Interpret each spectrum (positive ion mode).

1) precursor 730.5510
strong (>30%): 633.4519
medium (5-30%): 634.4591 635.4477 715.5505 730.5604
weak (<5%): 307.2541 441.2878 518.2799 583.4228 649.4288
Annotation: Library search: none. Candidate ion formulas, none certain: C40H76NO10+ (score 0.18, explains 60%). It comes off at 1758 s.

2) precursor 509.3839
strong (>30%): 373.2744 437.3407 [C30H45O2+] 455.3513 [C30H47O3+] 473.3629 [C30H49O4+] 507.3282
medium (5-30%): 107.0850 [C8H11+] 109.0973 121.0988 [C9H13+] 317.2451 [C21H33O2+] 456.3539
Annotation: C30H53O6+; most likely C30H52O6 as [M+H]+. No structure assigned. It comes off at 1565 s.
Possible structures for C30H52O6 [M+H]+ (probability): CC(C)=CCCC(C)(O)C1CCC(C)(C2CCC(C3(C)CCC(C(C)(O)CC=CC(C)(C)O)O3)O2)O1: 0.07; 2alpha,3beta,12alpha,21,24(R),25-Hexahydroxylanost-8-ene, CC(C)(O)C(O)CCC(CO)C1CCC2(C)C3=C(CC(O)C12C)C1(C)CC(O)C(O)C(C)(C)C1CC3: 0.05; other: 0.88

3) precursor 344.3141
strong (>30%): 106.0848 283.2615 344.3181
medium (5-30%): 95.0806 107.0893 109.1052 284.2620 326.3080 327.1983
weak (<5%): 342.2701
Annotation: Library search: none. Candidate ion formulas, none certain: C20H42NO3+ (score 0.18, explains 32%). Fragments with one fitting formula: 106.0848 C4H12NO2+. It comes off at 1621 s.

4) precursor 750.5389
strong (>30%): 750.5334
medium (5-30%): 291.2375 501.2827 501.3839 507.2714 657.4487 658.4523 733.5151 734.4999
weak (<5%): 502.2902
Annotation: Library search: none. Candidate ion formulas, none certain: C45H72N3O6+ (score 0.21, explains 88%). It comes off at 1641 s.

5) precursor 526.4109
strong (>30%): 455.3465 [C30H47O3+] 473.3628 [C30H49O4+] 474.3619 475.3750 491.3668 [C30H51O5+]
medium (5-30%): 105.0686 [C8H9+] 107.0830 439.3581 456.3591 457.3728
Annotation: Best ion formula, uncertain: C30H56NO6+. It comes off at 1418 s.

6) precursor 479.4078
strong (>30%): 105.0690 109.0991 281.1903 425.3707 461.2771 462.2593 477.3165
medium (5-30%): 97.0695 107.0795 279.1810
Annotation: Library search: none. Formula: undetermined. Precursor loses 3 H2O to 425.3707. Fragments with one fitting formula: 107.0795 C3H11N2O2+. It comes off at 1613 s.

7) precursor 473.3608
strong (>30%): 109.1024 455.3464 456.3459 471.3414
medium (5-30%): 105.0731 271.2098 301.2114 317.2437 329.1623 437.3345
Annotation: Composition C30H49O4+; not identified further. May be an in-source fragment. Much of the strong signal is not assigned to this ion. It comes off at 1565 s.

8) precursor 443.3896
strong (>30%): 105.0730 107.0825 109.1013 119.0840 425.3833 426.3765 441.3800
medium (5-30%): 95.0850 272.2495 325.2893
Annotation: Best ion formula, uncertain: C30H51O2+. Much of the strong signal is not assigned to this ion. It comes off at 1634 s.

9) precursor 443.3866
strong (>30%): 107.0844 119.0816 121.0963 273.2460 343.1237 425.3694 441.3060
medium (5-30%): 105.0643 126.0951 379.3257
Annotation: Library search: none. Candidate ion formulas, none certain: C25H51N2O4+ (score 0.12, explains 37%). It comes off at 1590 s.

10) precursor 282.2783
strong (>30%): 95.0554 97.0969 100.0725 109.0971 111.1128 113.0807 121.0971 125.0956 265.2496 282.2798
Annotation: Best ion formula, uncertain: C18H36NO+. Much of the strong signal is not assigned to this ion. It comes off at 1754 s.

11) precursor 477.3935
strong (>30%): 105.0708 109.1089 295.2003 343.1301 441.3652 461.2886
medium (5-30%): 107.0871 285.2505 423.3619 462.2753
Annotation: Best ion formula, uncertain: C30H53O4+. Much of the strong signal is not assigned to this ion. It comes off at 1509 s.

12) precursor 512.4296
strong (>30%): 105.0696 [C8H9+] 107.0843 [C8H11+] 109.1003 [C8H13+] 423.3633 [C30H47O+] 441.3720 [C30H49O2+] 459.3804 [C30H51O3+]
medium (5-30%): 121.1005 [C9H13+] 287.2334 424.3623 460.3813
Annotation: Best ion formula, uncertain: C30H58NO5+. It comes off at 1536 s.

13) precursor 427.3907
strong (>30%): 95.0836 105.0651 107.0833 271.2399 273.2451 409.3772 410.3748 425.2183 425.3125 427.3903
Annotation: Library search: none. Candidate ion formulas, none certain: C30H51O+ (score 0.64, explains 47%); C25H51N2O3+ (score 0.27, explains 57%); C28H52NaO+ (score 0.09, explains 62%). If C30H51O+: assigned ions: 409.3772 C30H49+, 271.2399 C20H31+, 107.0833 C8H11+, 95.0836 C7H11+. Precursor loses H2O to 409.3772. It comes off at 1707 s.

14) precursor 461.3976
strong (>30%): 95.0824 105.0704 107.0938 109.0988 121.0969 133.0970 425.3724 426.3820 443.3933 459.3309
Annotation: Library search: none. Formula: undetermined. Precursor loses 2 H2O to 425.3724. It comes off at 1638 s.

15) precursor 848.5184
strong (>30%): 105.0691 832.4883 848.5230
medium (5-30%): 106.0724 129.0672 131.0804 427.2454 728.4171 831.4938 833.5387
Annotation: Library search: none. Formula: undetermined. Precursor loses NH3 to 831.4938. It comes off at 1435 s.

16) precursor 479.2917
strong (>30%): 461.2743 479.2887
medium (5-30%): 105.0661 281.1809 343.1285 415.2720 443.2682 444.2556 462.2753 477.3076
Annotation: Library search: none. Formula: undetermined. Precursor loses H2O + NH3 to 444.2556, 2 H2O to 443.2682, CH2O2 + H2O to 415.2720. It comes off at 1482 s.

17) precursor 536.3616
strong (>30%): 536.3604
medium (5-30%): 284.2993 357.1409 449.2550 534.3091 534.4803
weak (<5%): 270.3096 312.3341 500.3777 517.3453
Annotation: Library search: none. Formula: undetermined. Precursor loses HCl to 500.3777. It comes off at 1696 s.

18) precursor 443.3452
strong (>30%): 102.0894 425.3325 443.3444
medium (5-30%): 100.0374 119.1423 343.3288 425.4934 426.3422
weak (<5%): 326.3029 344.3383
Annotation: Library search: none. Candidate ion formulas, none certain: C24H47N2O5+ (score 0.38, explains 69%). Precursor loses H2O to 425.3325. It comes off at 1503 s.

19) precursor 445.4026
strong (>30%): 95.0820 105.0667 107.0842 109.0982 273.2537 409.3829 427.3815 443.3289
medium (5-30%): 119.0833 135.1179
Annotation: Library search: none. Formula: undetermined. Fragments with one fitting formula: 135.1179 C10H15+. It comes off at 1707 s.

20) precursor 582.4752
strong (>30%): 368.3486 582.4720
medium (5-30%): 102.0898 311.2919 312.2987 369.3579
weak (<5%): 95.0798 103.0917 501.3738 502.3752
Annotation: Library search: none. Candidate ion formulas, none certain: C34H64NO6+ (score 0.28, explains 72%). It comes off at 1655 s.

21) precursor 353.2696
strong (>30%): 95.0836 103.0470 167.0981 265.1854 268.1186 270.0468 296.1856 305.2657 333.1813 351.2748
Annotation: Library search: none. Formula: undetermined. Precursor loses CH4S to 305.2657. It comes off at 1569 s.

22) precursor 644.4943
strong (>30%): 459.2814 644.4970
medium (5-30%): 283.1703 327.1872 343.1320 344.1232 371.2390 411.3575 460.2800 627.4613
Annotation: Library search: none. Candidate ion formulas, none certain: C36H71NO6P+ (score 0.08, explains 74%). Precursor loses NH3 to 627.4613. It comes off at 1573 s.

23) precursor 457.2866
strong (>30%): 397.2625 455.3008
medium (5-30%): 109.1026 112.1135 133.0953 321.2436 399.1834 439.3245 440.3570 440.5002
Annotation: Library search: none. Formula: undetermined. Precursor loses C2H4O2 to 397.2625. Fragments with one fitting formula: 109.1026 C8H13+. It comes off at 1461 s.

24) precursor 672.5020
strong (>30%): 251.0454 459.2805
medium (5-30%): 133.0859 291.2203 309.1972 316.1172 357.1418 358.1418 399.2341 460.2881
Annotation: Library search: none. Candidate ion formulas, none certain: C37H71NO7P+ (score 0.12, explains 100%). It comes off at 1768 s.

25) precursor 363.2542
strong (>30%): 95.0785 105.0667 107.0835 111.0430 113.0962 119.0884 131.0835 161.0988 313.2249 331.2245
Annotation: Best ion formula, uncertain: C22H35O4+. Much of the strong signal is not assigned to this ion. It comes off at 1453 s.

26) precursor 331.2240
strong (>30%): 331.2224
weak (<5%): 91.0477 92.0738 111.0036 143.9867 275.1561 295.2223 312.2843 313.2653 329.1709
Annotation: Best ion formula, uncertain: C19H32NaO3+. Another ion of the same compound would help confirm this. It comes off at 1568 s.

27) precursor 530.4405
strong (>30%): 391.3199 441.3709 [C30H49O2+] 459.3823 [C30H51O3+] 477.3915 [C30H53O4+] 495.4023 [C30H55O5+]
medium (5-30%): 303.2272 373.3069 442.3787 460.3860 478.3975
Annotation: C30H60NO6+; most likely C30H56O6 as [M+NH4]+. No structure assigned. It comes off at 1472 s.

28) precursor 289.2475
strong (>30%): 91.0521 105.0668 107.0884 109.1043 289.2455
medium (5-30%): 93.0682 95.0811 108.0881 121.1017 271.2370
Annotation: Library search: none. Formula: undetermined. Precursor loses H2O to 271.2370. It comes off at 1438 s.

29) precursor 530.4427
strong (>30%): 441.3699 [C30H49O2+] 459.3809 [C30H51O3+] 477.3926 [C30H53O4+]
medium (5-30%): 107.0852 [C8H11+] 403.2332 442.3720 457.3685 460.3854 478.3938 515.3551
Annotation: Best ion formula, uncertain: C30H60NO6+. It comes off at 1430 s.

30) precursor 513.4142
strong (>30%): 441.3669 [C30H49O2+] 442.3794 459.3814 [C30H51O3+]
medium (5-30%): 107.0823 271.2450 289.2558 373.3154 423.3565 [C30H47O+] 460.3872 477.3902 [C30H53O4+]
Annotation: Best ion formula, uncertain: C30H57O6+. It comes off at 1452 s.

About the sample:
Species: Bacteria (unidentified marine isolate)
Acquired on: micrOTOF-Q II
Material: bacterial culture extract
Insecticidal activity class: C
Extract: ethyl acetate
Method: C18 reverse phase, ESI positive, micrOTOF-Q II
Medium: A1 liquid medium
Data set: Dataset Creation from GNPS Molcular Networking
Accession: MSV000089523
